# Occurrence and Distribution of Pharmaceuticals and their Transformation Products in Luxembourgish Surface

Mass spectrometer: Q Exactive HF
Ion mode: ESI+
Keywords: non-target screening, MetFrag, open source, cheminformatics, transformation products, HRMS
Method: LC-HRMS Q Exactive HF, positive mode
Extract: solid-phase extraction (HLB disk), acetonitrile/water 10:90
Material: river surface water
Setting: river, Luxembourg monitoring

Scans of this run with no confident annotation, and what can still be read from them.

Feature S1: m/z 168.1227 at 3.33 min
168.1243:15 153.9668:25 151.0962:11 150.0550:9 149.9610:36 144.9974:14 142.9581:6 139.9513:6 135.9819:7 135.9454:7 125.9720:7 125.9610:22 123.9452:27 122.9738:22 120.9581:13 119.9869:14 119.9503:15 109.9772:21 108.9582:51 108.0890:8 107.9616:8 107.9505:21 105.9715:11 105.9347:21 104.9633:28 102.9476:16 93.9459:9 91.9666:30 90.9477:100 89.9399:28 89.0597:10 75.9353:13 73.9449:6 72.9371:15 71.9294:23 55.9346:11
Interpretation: Reads as inorganic or metal-containing ion. Estimated probability 0.80.

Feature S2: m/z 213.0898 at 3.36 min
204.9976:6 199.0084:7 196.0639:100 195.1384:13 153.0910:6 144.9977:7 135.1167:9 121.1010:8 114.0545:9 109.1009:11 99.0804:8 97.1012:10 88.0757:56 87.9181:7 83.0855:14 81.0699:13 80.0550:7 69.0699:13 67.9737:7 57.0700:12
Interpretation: Neutral losses: NH3 to 196.0639. Low-mass fragments fit 135.1167 C10H15+, 121.1010 C9H13+, 109.1009 C8H13+, 88.0757 C4H10NO+, 83.0855 C6H11+, 81.0699 C6H9+, 69.0699 C5H9+, 57.0700 C4H9+. Ranked ion formulas (unconfirmed): C6H17N2O4S+, score 0.38.

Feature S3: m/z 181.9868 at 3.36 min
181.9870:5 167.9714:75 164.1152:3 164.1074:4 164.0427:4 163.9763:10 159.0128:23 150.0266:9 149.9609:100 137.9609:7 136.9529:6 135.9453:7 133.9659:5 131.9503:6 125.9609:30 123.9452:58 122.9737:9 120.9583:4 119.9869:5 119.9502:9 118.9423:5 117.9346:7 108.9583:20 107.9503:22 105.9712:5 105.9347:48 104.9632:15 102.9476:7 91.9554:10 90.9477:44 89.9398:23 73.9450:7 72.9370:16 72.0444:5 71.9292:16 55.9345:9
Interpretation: Reads as inorganic or metal-containing ion. Estimated probability 0.80.

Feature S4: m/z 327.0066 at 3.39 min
299.0108:3 294.9804:5[C8H15Cl3O3P+ loss of CH4O] 266.2233:2 233.0359:4 199.9745:2 174.9919:14 151.0682:2 145.0486:2 116.9946:4 113.0835:3 100.0756:6 98.9841:100 89.0597:4 72.9596:2
Interpretation: Best ion formula, uncertain: C9H19Cl3O4P+. The call may need more than this one scan. Estimated probability 0.54.

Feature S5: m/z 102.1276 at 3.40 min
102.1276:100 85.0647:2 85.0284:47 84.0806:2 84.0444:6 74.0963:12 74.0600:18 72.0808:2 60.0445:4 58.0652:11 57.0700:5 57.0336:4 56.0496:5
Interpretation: Composition C6H16N+; not identified further.

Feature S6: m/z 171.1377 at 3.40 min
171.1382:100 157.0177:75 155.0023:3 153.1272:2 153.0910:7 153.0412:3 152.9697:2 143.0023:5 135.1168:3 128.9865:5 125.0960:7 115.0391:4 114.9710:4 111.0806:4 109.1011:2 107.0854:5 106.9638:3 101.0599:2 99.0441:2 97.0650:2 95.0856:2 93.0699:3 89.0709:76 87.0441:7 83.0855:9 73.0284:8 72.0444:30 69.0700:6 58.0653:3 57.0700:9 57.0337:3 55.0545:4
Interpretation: C10H19O2+; most likely C10H18O2 as [M+H]+. No structure assigned.

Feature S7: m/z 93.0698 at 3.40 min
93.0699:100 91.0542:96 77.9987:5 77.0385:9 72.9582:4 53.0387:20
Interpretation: Composition C7H9+; not identified further.

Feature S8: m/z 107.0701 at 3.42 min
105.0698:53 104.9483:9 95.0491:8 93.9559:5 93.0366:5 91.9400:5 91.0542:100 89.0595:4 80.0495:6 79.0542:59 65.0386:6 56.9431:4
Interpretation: Best ion formula, uncertain: C4H11O3+. The call may need more than this one scan.

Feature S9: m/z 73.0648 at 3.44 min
73.0648:89[C4H9O+ precursor] 58.0415:3 55.0544:100[C4H7+ loss of H2O] 55.0180:3 53.0388:5 53.0024:4
Interpretation: Best ion formula, uncertain: C4H9O+. Estimated probability 0.83.
Ranked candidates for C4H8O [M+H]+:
- 2-methylpropanal, CC(C)C=O 0.18
- Butanone, CCC(C)=O 0.14
- Butanal, CCCC=O 0.06
- not listed 0.62

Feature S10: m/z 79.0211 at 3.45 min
79.0212:100[C2H7OS+ precursor] 63.9978:56 62.9900:2 62.0186:4 61.0107:19[C2H5S+ loss of H2O]
Interpretation: [M+H]+ of C2H6OS: Dimethyl sulfoxide, C[S+](C)[O-]. Estimated probability 0.90.
Ranked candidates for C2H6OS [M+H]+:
- Dimethyl sulfoxide, C[S+](C)[O-] 0.90
- not listed 0.10

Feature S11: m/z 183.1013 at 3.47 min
183.1015:14[C10H15O3+ precursor] 165.1274:4 165.0910:9[C10H13O2+ loss of H2O] 155.0466:19 150.9693:8 147.0803:2 144.9975:3 137.1325:4 137.0963:3 132.9583:6 127.0154:47 123.1168:5 123.0803:6[C8H11O+ loss of C2H4O2] 122.9739:5 121.1014:3 121.0647:100[C8H9O+ loss of C2H6O2] 119.0856:3 109.1012:4[C8H13+ loss of C2H2O3] 109.0644:2 107.0857:2 105.0335:10[C7H5O+ loss of C3H10O2] 104.9632:7 103.0543:2 99.0804:4 99.0441:4 98.9841:55 95.0854:7[C7H11+ loss of C3H4O3] 95.0491:13[C6H7O+ loss of C4H8O2] 93.0698:23[C7H9+ loss of C3H6O3] 91.0543:2 89.0597:25[C4H9O2+ loss of C6H6O] 85.0649:3 81.0699:6[C6H9+] 69.0700:3 57.0701:3
Interpretation: C10H15O3+; most likely C10H14O3 as [M+H]+. No structure assigned. Estimated probability 0.85.
Ranked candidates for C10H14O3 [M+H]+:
- 2-(2-phenoxyethoxy)ethanol, OCCOCCOc1ccccc1 0.23
- not listed 0.77

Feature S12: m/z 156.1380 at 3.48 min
156.1382:87[C9H18NO+ precursor] 144.9976:3 110.1044:4 83.0491:7[C5H7O+ loss of C4H11N] 69.0699:3 58.0653:100[C3H8N+ loss of C6H10O]
Interpretation: Likely Triacetonamine, CC1(C)CC(=O)CC(C)(C)N1 or a close isomer (C9H17NO, [M+H]+). Estimated probability 0.73.
Ranked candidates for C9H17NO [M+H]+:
- Triacetonamine, CC1(C)CC(=O)CC(C)(C)N1 0.46
- not listed 0.54

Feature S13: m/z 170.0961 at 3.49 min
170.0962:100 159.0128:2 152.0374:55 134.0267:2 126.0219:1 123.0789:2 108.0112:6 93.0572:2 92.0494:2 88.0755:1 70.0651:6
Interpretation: Probably not a sample metabolite as such: calcium adduct ion, CaC6H16N3+. Estimated probability 0.72.

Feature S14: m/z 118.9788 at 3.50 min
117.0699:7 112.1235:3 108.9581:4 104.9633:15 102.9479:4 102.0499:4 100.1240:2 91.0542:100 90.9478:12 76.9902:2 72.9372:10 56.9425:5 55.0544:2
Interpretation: Neutral losses: C2H4 to 90.9478.

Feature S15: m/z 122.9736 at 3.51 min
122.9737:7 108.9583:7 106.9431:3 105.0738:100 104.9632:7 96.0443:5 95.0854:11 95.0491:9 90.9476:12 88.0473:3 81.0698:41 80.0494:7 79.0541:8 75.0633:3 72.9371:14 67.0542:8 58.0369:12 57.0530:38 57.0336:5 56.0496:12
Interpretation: Neutral losses: CH4O to 90.9476.

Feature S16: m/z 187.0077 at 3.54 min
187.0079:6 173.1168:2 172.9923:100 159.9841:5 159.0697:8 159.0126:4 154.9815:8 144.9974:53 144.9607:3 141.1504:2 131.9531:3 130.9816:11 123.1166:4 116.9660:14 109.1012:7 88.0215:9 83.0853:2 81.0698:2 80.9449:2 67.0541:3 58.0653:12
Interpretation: Neutral losses: C2H2O to 144.9974.
